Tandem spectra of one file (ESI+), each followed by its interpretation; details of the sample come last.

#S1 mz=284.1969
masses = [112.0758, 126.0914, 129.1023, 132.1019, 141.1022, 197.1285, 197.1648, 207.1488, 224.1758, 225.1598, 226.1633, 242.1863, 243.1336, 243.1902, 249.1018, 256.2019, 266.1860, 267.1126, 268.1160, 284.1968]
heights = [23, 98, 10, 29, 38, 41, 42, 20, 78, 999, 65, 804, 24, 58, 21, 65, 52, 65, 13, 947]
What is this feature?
C14H26N3O3+; most likely C14H25N3O3 as [M+H]+. No structure assigned. Confidence 0.72. Elutes at 135 s.
Candidates for C14H25N3O3 [M+H]+, with the chance of each: CC(=O)NCCCCC1NC(=O)C(CC(C)C)NC1=O (in silico), p=13%; not listed, p=87%
Fragment ions: 284.1968 C14H26N3O3+ (precursor); 266.1860 C14H24N3O2+; 256.2019 C13H26N3O2+; 242.1863 C12H24N3O2+; 225.1598 C12H21N2O2+; 224.1758 C12H22N3O+; 197.1648 C11H21N2O+; 197.1285 C10H17N2O2+; 126.0914 C7H12NO+

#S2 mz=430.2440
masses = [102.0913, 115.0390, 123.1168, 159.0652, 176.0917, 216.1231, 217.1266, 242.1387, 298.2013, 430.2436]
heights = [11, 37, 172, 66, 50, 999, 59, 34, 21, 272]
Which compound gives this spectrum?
[M+H]+ of C21H35NO8, probably COC(=O)CCC(=O)OCCN1C(C)(C)CC(OC(=O)CCC(=O)OC)CC1(C)C. Class: Carboxylic acids and derivatives. Confidence 0.78. Elutes at 179 s.
Candidates for C21H35NO8 [M+H]+, with the chance of each: COC(=O)CCC(=O)OCCN1C(C)(C)CC(OC(=O)CCC(=O)OC)CC1(C)C, p=78%; not listed, p=22%
Fragment ions: 430.2436 C21H36NO8+ (precursor); 216.1231 C10H18NO4+; 176.0917 C7H14NO4+; 159.0652 C7H11O4+; 123.1168 C9H15+

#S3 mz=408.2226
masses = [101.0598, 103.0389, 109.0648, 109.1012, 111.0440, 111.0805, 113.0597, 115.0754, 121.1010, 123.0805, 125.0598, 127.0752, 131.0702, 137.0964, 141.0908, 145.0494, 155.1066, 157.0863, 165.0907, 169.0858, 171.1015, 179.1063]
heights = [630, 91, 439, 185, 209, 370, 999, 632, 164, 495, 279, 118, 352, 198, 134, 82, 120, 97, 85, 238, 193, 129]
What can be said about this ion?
C18H34NO9+; most likely C18H30O9 as [M+NH4]+. No structure assigned. Confidence 0.76. Elutes at 285 s.
Fragment ions: 179.1063 C11H15O2+; 171.1015 C9H15O3+; 169.0858 C9H13O3+; 165.0907 C10H13O2+; 157.0863 C8H13O3+; 155.1066 C9H15O2+; 145.0494 C6H9O4+; 141.0908 C8H13O2+; 137.0964 C9H13O+; 131.0702 C6H11O3+; 127.0752 C7H11O2+; 125.0598 C7H9O2+; 121.1010 C9H13+; 115.0754 C6H11O2+; 113.0597 C6H9O2+; 111.0805 C7H11O+; 111.0440 C6H7O2+; 109.1012 C8H13+; 109.0648 C7H9O+; 103.0389 C4H7O3+; 101.0598 C5H9O2+

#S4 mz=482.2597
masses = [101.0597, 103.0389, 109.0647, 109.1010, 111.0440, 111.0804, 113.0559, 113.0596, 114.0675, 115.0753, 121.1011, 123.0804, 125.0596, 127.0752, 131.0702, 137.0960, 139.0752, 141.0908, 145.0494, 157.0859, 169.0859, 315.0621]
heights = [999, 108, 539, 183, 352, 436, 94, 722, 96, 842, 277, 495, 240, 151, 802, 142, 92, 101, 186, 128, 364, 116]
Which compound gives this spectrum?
Tentative formulas, best first: C21H40NO11+ (97% of fragment height). The first would be C21H36O11 as [M+NH4]+. If C21H40NO11+: peaks explained: 169.0859 C9H13O3+, 157.0859 C8H13O3+, 145.0494 C6H9O4+, 141.0908 C8H13O2+, 139.0752 C8H11O2+, 137.0960 C9H13O+, 131.0702 C6H11O3+, 127.0752 C7H11O2+, 125.0596 C7H9O2+, 121.1011 C9H13+, 115.0753 C6H11O2+, 113.0596 C6H9O2+, 111.0804 C7H11O+, 111.0440 C6H7O2+, 109.1010 C8H13+, 109.0647 C7H9O+, 103.0389 C4H7O3+, 101.0597 C5H9O2+. Elutes at 293 s.

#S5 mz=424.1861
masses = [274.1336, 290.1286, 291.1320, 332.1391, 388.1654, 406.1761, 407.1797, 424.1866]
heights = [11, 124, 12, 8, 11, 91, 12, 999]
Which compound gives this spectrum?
Tentative composition C23H26N3O5+. Confidence 0.66. Elutes at 328 s.
Fragment ions: 424.1866 C23H26N3O5+ (precursor); 406.1761 C23H24N3O4+; 388.1654 C23H22N3O3+; 332.1391 C20H18N3O2+; 290.1286 C18H16N3O+; 274.1336 C18H16N3+

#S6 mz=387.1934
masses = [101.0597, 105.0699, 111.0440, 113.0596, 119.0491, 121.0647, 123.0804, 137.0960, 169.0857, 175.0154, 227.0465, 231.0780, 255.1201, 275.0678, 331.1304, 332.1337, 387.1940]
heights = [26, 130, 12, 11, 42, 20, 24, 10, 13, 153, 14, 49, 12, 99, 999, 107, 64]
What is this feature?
Losses from the precursor: C4H8 to 331.1304. By mass alone: 105.0699 C8H9+. Tentative formulas, best first: C19H32O6P+ (89% of fragment height). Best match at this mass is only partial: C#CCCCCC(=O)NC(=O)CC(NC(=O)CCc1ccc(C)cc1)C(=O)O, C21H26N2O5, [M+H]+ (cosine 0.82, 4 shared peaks). Elutes at 386 s.

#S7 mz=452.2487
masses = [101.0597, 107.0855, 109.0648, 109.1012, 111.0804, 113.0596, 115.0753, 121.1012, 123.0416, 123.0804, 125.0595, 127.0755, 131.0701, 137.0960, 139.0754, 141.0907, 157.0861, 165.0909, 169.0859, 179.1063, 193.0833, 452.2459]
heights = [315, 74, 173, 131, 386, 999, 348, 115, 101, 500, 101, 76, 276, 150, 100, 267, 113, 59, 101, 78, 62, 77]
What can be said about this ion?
Tentative composition C20H38NO10+. Confidence 0.55. Elutes at 392 s.
Fragment ions: 452.2459 C20H38NO10+ (precursor); 179.1063 C11H15O2+; 169.0859 C9H13O3+; 165.0909 C10H13O2+; 157.0861 C8H13O3+; 141.0907 C8H13O2+; 139.0754 C8H11O2+; 137.0960 C9H13O+; 131.0701 C6H11O3+; 127.0755 C7H11O2+; 125.0595 C7H9O2+; 121.1012 C9H13+; 115.0753 C6H11O2+; 113.0596 C6H9O2+; 111.0804 C7H11O+; 109.1012 C8H13+; 109.0648 C7H9O+; 107.0855 C8H11+; 101.0597 C5H9O2+

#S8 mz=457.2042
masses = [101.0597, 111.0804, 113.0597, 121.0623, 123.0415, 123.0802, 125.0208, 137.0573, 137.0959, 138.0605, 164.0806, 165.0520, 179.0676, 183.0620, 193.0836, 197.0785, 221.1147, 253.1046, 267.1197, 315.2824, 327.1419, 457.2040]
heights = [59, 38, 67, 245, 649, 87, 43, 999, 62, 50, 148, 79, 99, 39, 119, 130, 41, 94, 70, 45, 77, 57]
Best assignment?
C20H34NaO10+; most likely C20H34O10 as [M+Na]+. No structure assigned. Confidence 0.81. Elutes at 392 s.
Fragment ions: 457.2040 C20H34NaO10+ (precursor); 327.1419 C14H24NaO7+; 267.1197 C12H20NaO5+; 253.1046 C11H18NaO5+; 221.1147 C11H18NaO3+; 197.0785 C8H14NaO4+; 193.0836 C9H14NaO3+; 179.0676 C8H12NaO3+; 165.0520 C7H10NaO3+; 137.0959 C9H13O+; 137.0573 C6H10NaO2+; 125.0208 C4H6NaO3+; 121.0623 C6H10NaO+; 113.0597 C6H9O2+; 101.0597 C5H9O2+

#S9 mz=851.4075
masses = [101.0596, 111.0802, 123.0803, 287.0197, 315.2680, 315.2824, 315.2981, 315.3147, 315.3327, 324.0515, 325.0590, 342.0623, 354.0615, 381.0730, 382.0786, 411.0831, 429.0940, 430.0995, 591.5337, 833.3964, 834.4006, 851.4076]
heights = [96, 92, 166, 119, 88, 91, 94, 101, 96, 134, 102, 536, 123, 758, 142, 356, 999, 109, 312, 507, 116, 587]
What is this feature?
Losses from the precursor: H2O to 833.3964. Elutes at 442 s.

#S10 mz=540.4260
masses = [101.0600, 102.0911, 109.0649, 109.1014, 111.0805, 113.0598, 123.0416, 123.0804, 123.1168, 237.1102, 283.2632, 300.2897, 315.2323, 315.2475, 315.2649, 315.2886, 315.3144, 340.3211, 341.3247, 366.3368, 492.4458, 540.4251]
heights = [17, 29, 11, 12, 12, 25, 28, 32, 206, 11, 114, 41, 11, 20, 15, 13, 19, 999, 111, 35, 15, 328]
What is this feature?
C31H58NO6+; most likely C31H57NO6 as [M+H]+. No structure assigned. Class: Fatty Acyls. Confidence 0.80. Elutes at 455 s.
Candidates for C31H57NO6 [M+H]+, with the chance of each: CCCCCCCCCCCCCCCC(=O)OCCN1C(C)(C)CC(OC(=O)CCC(=O)O)CC1(C)C (in silico), p=23%; not listed, p=77%
Fragment ions: 540.4251 C31H58NO6+ (precursor); 340.3211 C21H42NO2+; 300.2897 C18H38NO2+; 283.2632 C18H35O2+; 123.1168 C9H15+

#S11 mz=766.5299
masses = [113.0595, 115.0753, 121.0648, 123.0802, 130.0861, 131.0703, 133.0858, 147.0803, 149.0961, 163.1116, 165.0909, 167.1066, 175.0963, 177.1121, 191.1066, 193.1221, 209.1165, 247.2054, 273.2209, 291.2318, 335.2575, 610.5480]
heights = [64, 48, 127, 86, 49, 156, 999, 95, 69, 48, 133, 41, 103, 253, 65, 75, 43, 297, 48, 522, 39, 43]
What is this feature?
Tentatively CCCCCCCCCc1ccc(OCCOCCOCCOCCOCCOCCOCCOCCOCCOCCOCCOCCO)cc1 or a related isomer (C39H72O13, [M+NH4]+). Class: Phenol ethers. Confidence 0.52. Elutes at 458 s.
Candidates for C39H72O13 [M+NH4]+, with the chance of each: CCCCCCCCCc1ccc(OCCOCCOCCOCCOCCOCCOCCOCCOCCOCCOCCOCCO)cc1, p=36%; CCC(C)CCC(CC)c1ccc(OCCOCCOCCOCCOCCOCCOCCOCCOCCOCCOCCOCCO)cc1, p=4%; CCCCCCC(C)(C)c1ccc(OCCOCCOCCOCCOCCOCCOCCOCCOCCOCCOCCOCCO)cc1, p=3%; not listed, p=57%
Fragment ions: 291.2318 C19H31O2+; 273.2209 C19H29O+; 247.2054 C17H27O+; 209.1165 C12H17O3+; 193.1221 C12H17O2+; 191.1066 C12H15O2+; 177.1121 C8H17O4+; 175.0963 C8H15O4+; 167.1066 C10H15O2+; 165.0909 C10H13O2+; 163.1116 C11H15O+; 149.0961 C10H13O+; 147.0803 C10H11O+; 133.0858 C6H13O3+; 131.0703 C6H11O3+; 121.0648 C8H9O+; 115.0753 C6H11O2+; 113.0595 C6H9O2+

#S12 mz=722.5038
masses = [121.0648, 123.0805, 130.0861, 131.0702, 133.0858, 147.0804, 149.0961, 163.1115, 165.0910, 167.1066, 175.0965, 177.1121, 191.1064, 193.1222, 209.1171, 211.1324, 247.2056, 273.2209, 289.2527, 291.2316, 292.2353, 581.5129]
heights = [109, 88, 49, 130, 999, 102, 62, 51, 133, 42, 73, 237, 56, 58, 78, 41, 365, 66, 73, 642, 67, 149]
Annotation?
Tentatively CCCCCCCCCc1ccc(OCCOCCOCCOCCOCCOCCOCCOCCOCCOCCOCCO)cc1 or a related isomer (C37H68O12, [M+NH4]+). Class: Phenol ethers. Confidence 0.53. Elutes at 459 s.
Candidates for C37H68O12 [M+NH4]+, with the chance of each: CCCCCCCCCc1ccc(OCCOCCOCCOCCOCCOCCOCCOCCOCCOCCOCCO)cc1, p=39%; CCCCCCC(C)(C)c1ccc(OCCOCCOCCOCCOCCOCCOCCOCCOCCOCCOCCO)cc1, p=5%; CCC(C)CCC(CC)c1ccc(OCCOCCOCCOCCOCCOCCOCCOCCOCCOCCOCCO)cc1, p=5%; CCCCCC(C)(CC)c1ccc(OCCOCCOCCOCCOCCOCCOCCOCCOCCOCCOCCO)cc1, p=4%; not listed, p=47%
Fragment ions: 581.5129 C36H69O5+; 291.2316 C19H31O2+; 289.2527 C20H33O+; 273.2209 C19H29O+; 247.2056 C17H27O+; 211.1324 C12H19O3+; 209.1171 C12H17O3+; 193.1222 C12H17O2+; 191.1064 C12H15O2+; 177.1121 C8H17O4+; 175.0965 C8H15O4+; 167.1066 C10H15O2+; 165.0910 C10H13O2+; 163.1115 C11H15O+; 149.0961 C10H13O+; 147.0804 C10H11O+; 133.0858 C6H13O3+; 131.0702 C6H11O3+; 121.0648 C8H9O+

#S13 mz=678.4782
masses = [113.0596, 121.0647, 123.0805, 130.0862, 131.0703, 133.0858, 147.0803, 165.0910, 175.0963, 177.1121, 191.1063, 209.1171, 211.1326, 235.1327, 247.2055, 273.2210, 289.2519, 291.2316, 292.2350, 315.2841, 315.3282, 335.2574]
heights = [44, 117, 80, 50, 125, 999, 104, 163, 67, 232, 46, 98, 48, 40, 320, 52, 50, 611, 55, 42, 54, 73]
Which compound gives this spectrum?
Tentatively CCCCCCCCCc1ccc(OCCOCCOCCOCCOCCOCCOCCOCCOCCOCCO)cc1 or a related isomer (C35H64O11, [M+NH4]+). Class: Phenol ethers. Confidence 0.52. Elutes at 459 s.
Candidates for C35H64O11 [M+NH4]+, with the chance of each: CCCCCCCCCc1ccc(OCCOCCOCCOCCOCCOCCOCCOCCOCCOCCO)cc1, p=20%; CCCCCC(C)(CC)c1ccc(OCCOCCOCCOCCOCCOCCOCCOCCOCCOCCO)cc1, p=3%; not listed, p=77%
Fragment ions: 335.2574 C21H35O3+; 291.2316 C19H31O2+; 289.2519 C20H33O+; 273.2210 C19H29O+; 247.2055 C17H27O+; 211.1326 C12H19O3+; 209.1171 C12H17O3+; 191.1063 C12H15O2+; 177.1121 C8H17O4+; 175.0963 C8H15O4+; 165.0910 C10H13O2+; 147.0803 C10H11O+; 133.0858 C6H13O3+; 131.0703 C6H11O3+; 121.0647 C8H9O+; 113.0596 C6H9O2+

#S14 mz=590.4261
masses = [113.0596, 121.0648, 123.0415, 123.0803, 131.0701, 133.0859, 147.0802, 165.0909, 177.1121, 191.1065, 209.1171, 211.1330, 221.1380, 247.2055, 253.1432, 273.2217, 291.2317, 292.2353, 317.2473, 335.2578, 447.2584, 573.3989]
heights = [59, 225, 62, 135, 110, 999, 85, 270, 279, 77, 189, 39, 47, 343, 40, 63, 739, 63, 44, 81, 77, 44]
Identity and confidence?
Tentatively CCCCCCCCCc1ccc(OCCOCCOCCOCCOCCOCCOCCOCCO)cc1 or a related isomer (C31H56O9, [M+NH4]+). Confidence 0.52. Elutes at 460 s.
Candidates for C31H56O9 [M+NH4]+, with the chance of each: CCCCCCCCCc1ccc(OCCOCCOCCOCCOCCOCCOCCOCCO)cc1, p=32%; CCCCCCC(C)(C)c1ccc(OCCOCCOCCOCCOCCOCCOCCOCCO)cc1, p=6%; CCC(C)CCC(CC)c1ccc(OCCOCCOCCOCCOCCOCCOCCOCCO)cc1, p=4%; CCCCC(CCCC)c1ccc(OCCOCCOCCOCCOCCOCCOCCOCCO)cc1, p=4%; CCCCCC(C)(CC)c1ccc(OCCOCCOCCOCCOCCOCCOCCOCCO)cc1, p=3%; not listed, p=51%
Fragment ions: 573.3989 C31H57O9+; 447.2584 C22H39O9+; 317.2473 C21H33O2+; 291.2317 C19H31O2+; 273.2217 C19H29O+; 253.1432 C14H21O4+; 247.2055 C17H27O+; 209.1171 C12H17O3+; 191.1065 C12H15O2+; 165.0909 C10H13O2+; 147.0802 C10H11O+; 131.0701 C6H11O3+; 121.0648 C8H9O+; 113.0596 C6H9O2+

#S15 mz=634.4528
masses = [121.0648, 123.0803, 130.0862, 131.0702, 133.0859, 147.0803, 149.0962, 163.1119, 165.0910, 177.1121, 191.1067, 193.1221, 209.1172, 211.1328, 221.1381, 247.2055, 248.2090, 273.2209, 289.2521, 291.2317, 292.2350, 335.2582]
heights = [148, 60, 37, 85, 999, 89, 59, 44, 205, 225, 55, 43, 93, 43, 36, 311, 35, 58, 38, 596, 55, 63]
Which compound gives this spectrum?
[M+NH4]+ of C33H60O10; best candidate, uncertain: Nonoxynol-9, CCCCCCCCCc1ccc(OCCOCCOCCOCCOCCOCCOCCOCCOCCO)cc1. Class: Phenol ethers. Confidence 0.65. Elutes at 460 s.
Candidates for C33H60O10 [M+NH4]+, with the chance of each: Nonoxynol-9, CCCCCCCCCc1ccc(OCCOCCOCCOCCOCCOCCOCCOCCOCCO)cc1, p=65%; CCC(C)CC(C)(CC)c1ccc(OCCOCCOCCOCCOCCOCCOCCOCCOCCO)cc1, p=6%; CCC(C)CCC(CC)c1ccc(OCCOCCOCCOCCOCCOCCOCCOCCOCCO)cc1, p=5%; CCCCCCC(C)(C)c1ccc(OCCOCCOCCOCCOCCOCCOCCOCCOCCO)cc1, p=4%; not listed, p=20%
Fragment ions: 335.2582 C21H35O3+; 291.2317 C19H31O2+; 273.2209 C19H29O+; 247.2055 C17H27O+; 211.1328 C12H19O3+; 209.1172 C12H17O3+; 193.1221 C12H17O2+; 191.1067 C12H15O2+; 177.1121 C8H17O4+; 165.0910 C10H13O2+; 163.1119 C11H15O+; 149.0962 C10H13O+; 147.0803 C10H11O+; 133.0859 C6H13O3+; 131.0702 C6H11O3+; 121.0648 C8H9O+

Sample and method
Organism: Streptomyces sp.
Mass spectrometer: Q Exactive
Study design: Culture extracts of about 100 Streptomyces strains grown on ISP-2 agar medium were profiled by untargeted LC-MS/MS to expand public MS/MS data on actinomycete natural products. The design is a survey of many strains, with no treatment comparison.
Run details: medium: ISP-2 agar; material: culture extract; time: 14 days; extract: methanol; method: C18 reversed phase, positive mode DDA, Q Exactive
Title: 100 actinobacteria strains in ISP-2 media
